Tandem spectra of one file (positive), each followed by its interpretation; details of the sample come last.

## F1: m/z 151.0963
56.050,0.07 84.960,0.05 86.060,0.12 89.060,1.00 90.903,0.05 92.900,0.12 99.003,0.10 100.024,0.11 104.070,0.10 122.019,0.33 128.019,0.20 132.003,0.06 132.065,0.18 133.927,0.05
Tentatively Triethylene glycol, OCCOCCOCCO or a related isomer (C6H14O4, [M+H]+). Some main peaks are unassigned, so the spectrum may be mixed. Observed at 9.2 min.

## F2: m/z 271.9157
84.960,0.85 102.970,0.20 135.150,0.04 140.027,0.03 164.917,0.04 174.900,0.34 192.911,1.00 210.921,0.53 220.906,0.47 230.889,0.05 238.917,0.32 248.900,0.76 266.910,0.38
Reads as inorganic or metal-containing ion. Confidence 0.80. Observed at 9.2 min.

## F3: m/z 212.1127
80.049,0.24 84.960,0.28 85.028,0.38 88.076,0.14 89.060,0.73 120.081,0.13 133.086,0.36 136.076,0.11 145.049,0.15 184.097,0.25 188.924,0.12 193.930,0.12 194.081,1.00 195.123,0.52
Best ion formula, uncertain: C7H18NO6+. Some main peaks are unassigned, so the spectrum may be mixed. Observed at 9.2 min.

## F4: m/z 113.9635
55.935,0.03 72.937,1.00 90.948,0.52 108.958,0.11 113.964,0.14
Probably not a sample metabolite as such: iron adduct ion, FeC2H4NO+. Confidence 0.97. Observed at 9.2 min.

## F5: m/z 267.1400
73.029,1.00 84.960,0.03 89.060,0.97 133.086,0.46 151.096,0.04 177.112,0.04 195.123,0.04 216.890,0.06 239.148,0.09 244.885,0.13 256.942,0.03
Small ions: 89.060 C4H9O2+, 73.029 C3H5O2+. Commonly read as 89.060 (polyethylene glycol unit), though other structures fit. No confident formula. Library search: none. Observed at 9.2 min.

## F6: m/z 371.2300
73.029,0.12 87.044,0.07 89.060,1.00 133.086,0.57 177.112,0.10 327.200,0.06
[M+H]+ of C16H34O9; probably Octaethylene glycol, OCCOCCOCCOCCOCCOCCOCCOCCO or a near isomer. Confidence 0.77. Observed at 9.2 min.
Candidates for C16H34O9 [M+H]+, with the chance of each: Octaethylene glycol, OCCOCCOCCOCCOCCOCCOCCOCCO, p=0.33 | none of these, p=0.67
Annotated peaks: 73.029: C3H5O2+ | 87.044: C4H7O2+ | 89.060: C4H9O2+ | 133.086: C6H13O3+ | 177.112: C8H17O4+ (C8H18O5 lost) | 327.200: C14H31O8+ (C2H4O lost)

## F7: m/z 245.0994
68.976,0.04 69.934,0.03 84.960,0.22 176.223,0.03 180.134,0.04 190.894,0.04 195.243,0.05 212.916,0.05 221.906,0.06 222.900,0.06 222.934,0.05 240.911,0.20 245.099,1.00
Reads as inorganic or metal-containing ion. A better scan would help confirm this. Confidence 0.78. Observed at 9.3 min.

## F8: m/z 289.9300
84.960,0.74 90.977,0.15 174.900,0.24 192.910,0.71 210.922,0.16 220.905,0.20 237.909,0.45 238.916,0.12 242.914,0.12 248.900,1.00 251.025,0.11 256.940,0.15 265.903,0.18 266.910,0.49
Reads as inorganic or metal-containing ion. Confidence 0.80. Observed at 9.3 min.

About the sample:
Source given for the study: environmental samples
Acquired on: Q Exactive
Preparation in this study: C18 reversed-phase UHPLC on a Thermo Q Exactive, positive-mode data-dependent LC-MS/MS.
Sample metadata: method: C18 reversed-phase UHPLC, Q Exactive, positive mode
Title: EMP 500 Metabolomics
